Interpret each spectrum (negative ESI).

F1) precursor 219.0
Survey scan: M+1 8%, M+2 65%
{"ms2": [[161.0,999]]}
[M-H]- of C8H6Cl2O3, probably 2,4-Dichlorophenoxyacetic acid, O=C(O)COc1ccc(Cl)cc1Cl. Class: Benzene and substituted derivatives. This scan alone may not settle the call. (p = 0.73). tR 50.2 min. Collision energy 35.
Possible structures for C8H6Cl2O3 [M-H]- (probability): 2,4-Dichlorophenoxyacetic acid, O=C(O)COc1ccc(Cl)cc1Cl, p=73%; 3,4-dichlorophenoxyacetic acid, O=C(O)COc1ccc(Cl)c(Cl)c1, p=3%; not listed, p=24%

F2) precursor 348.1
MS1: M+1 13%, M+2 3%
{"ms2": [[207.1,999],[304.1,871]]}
Tentative composition C16H18N3O4S-. This scan alone may not settle the call. tR 50.3 min. Collision energy 35.

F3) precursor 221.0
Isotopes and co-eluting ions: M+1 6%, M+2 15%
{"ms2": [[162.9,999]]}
The ion is C8H5Cl2O3-. What was isolated is the M+2 isotope of that ion. tR 50.3 min. Collision energy 35.

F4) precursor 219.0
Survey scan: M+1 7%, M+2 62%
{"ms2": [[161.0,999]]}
Tentative composition C8H5Cl2O3-. tR 50.3 min. Collision energy 35.

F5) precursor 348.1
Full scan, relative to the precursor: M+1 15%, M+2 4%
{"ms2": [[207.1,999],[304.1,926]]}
Tentatively Ampicillin, CC1(C)SC2C(NC(=O)C(N)c3ccccc3)C(=O)N2C1C(=O)O or a related isomer (C16H19N3O4S, [M-H]-). This scan alone may not settle the call. (p = 0.54). tR 50.3 min. Collision energy 35.
Possible structures for C16H19N3O4S [M-H]- (probability): Ampicillin, CC1(C)SC2C(NC(=O)C(N)c3ccccc3)C(=O)N2C1C(=O)O, p=54%; Penicillin T, CC1(C)SC2C(NC(=O)Cc3ccc(N)cc3)C(=O)N2C1C(=O)O, p=4%; not listed, p=42%

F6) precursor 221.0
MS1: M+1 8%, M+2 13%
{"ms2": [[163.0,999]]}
The ion is C8H5Cl2O3-. What was isolated is the M+2 isotope of that ion. tR 50.3 min. Collision energy 35.

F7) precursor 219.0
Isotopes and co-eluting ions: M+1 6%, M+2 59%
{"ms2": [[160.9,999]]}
The ion is C8H5Cl2O3-. This scan alone may not settle the call. tR 50.3 min. Collision energy 35.

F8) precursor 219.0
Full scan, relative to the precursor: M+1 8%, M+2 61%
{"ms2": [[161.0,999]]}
[M-H]- of C8H6Cl2O3, probably 2,4-Dichlorophenoxyacetic acid, O=C(O)COc1ccc(Cl)cc1Cl. (p = 0.74). tR 50.3 min. Collision energy 35.
Possible structures for C8H6Cl2O3 [M-H]- (probability): 2,4-Dichlorophenoxyacetic acid, O=C(O)COc1ccc(Cl)cc1Cl, p=74%; not listed, p=26%

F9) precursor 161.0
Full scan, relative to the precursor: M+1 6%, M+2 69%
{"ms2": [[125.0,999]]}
Tentative composition C6H3Cl2O-. May be an in-source fragment. tR 50.3 min. Collision energy 35.

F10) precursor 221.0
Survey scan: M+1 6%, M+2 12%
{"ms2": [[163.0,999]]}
Tentative composition C8H5Cl2O3-. What was isolated is the M+2 isotope of that ion. tR 50.4 min. Collision energy 35.

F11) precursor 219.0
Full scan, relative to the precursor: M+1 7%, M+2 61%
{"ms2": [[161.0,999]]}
Tentative composition C8H5Cl2O3-. tR 50.4 min. Collision energy 35.

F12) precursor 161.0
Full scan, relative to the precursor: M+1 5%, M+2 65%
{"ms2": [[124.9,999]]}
Tentative composition C6H3Cl2O-. May be an in-source fragment. tR 50.4 min. Collision energy 35.

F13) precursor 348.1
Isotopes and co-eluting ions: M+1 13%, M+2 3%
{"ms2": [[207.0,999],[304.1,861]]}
Tentatively Ampicillin, CC1(C)SC2C(NC(=O)C(N)c3ccccc3)C(=O)N2C1C(=O)O or a related isomer (C16H19N3O4S, [M-H]-). This scan alone may not settle the call. (p = 0.56). tR 50.4 min. Collision energy 35.
Possible structures for C16H19N3O4S [M-H]- (probability): Ampicillin, CC1(C)SC2C(NC(=O)C(N)c3ccccc3)C(=O)N2C1C(=O)O, p=56%; CC1(C)SC2CN(NC(=O)Cc3ccccc3)C(=O)N2C1C(=O)O, p=6%; Penicillin T, CC1(C)SC2C(NC(=O)Cc3ccc(N)cc3)C(=O)N2C1C(=O)O, p=6%; cephradine, CC1=C(C(=O)O)N2C(=O)C(NC(=O)C(N)C3=CCC=CC3)C2SC1, p=4%; not listed, p=28%

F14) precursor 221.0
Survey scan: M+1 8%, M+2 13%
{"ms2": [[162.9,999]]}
The ion is C8H5Cl2O3-. What was isolated is the M+2 isotope of that ion. tR 50.4 min. Collision energy 35.

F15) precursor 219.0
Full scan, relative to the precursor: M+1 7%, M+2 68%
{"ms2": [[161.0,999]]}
Tentatively 2,4-Dichlorophenoxyacetic acid, O=C(O)COc1ccc(Cl)cc1Cl (C8H6Cl2O3, [M-H]-). tR 50.4 min. Collision energy 35.

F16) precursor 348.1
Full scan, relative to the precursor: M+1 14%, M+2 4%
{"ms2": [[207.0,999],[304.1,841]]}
Tentatively Ampicillin, CC1(C)SC2C(NC(=O)C(N)c3ccccc3)C(=O)N2C1C(=O)O or a related isomer (C16H19N3O4S, [M-H]-). This scan alone may not settle the call. (p = 0.56). tR 50.4 min. Collision energy 35.
Possible structures for C16H19N3O4S [M-H]- (probability): Ampicillin, CC1(C)SC2C(NC(=O)C(N)c3ccccc3)C(=O)N2C1C(=O)O, p=56%; CC1(C)SC2CN(NC(=O)Cc3ccccc3)C(=O)N2C1C(=O)O, p=6%; Penicillin T, CC1(C)SC2C(NC(=O)Cc3ccc(N)cc3)C(=O)N2C1C(=O)O, p=6%; cephradine, CC1=C(C(=O)O)N2C(=O)C(NC(=O)C(N)C3=CCC=CC3)C2SC1, p=4%; not listed, p=28%

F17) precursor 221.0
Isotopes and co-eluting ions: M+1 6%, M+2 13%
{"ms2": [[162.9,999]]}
The ion is C8H5Cl2O3-. What was isolated is the M+2 isotope of that ion. tR 50.4 min. Collision energy 35.

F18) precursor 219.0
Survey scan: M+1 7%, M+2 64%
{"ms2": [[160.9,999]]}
Tentative composition C8H5Cl2O3-. tR 50.4 min. Collision energy 35.

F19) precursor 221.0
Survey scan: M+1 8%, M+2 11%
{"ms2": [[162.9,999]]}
Tentatively 2,4-Dichlorophenoxyacetic acid, O=C(O)COc1ccc(Cl)cc1Cl (C8H6Cl2O3, [M-H]-). Class: Benzene and substituted derivatives. What was isolated is the M+2 isotope of that ion. (p = 0.62). tR 50.4 min. Collision energy 35.

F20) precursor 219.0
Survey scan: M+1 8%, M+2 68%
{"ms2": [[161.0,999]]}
Tentatively 2,4-Dichlorophenoxyacetic acid, O=C(O)COc1ccc(Cl)cc1Cl (C8H6Cl2O3, [M-H]-). tR 50.5 min. Collision energy 35.

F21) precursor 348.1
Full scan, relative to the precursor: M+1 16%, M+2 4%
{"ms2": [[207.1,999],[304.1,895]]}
Tentative composition C16H18N3O4S-. This scan alone may not settle the call. tR 50.5 min. Collision energy 35.

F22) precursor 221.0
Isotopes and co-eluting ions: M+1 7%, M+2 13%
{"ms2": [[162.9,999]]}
The ion is C8H5Cl2O3-. What was isolated is the M+2 isotope of that ion. tR 50.5 min. Collision energy 35.

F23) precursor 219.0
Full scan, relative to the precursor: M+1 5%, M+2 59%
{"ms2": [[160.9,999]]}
Tentative composition C8H5Cl2O3-. tR 50.5 min. Collision energy 35.

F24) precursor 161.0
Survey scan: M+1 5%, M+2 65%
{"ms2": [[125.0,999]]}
The ion is C6H3Cl2O-. May be an in-source fragment. tR 50.5 min. Collision energy 35.

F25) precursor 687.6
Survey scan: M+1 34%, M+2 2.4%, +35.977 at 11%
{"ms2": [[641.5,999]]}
Likely inorganic or metal-containing ion. This scan alone may not settle the call. (p = 0.78). tR 50.5 min. Collision energy 35.

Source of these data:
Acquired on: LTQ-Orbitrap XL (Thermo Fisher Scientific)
Run details: a blank or control run
Project: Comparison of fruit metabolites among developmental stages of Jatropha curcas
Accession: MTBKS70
